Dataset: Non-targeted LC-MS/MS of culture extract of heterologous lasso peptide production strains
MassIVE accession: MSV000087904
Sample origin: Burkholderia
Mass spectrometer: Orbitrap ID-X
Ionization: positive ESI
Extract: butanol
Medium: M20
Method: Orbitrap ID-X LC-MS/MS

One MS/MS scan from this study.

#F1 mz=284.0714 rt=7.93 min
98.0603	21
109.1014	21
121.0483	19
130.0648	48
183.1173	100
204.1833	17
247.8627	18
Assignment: By mass alone: 130.0648 C9H8N+, 109.1014 C8H13+, 98.0603 C5H8NO+.
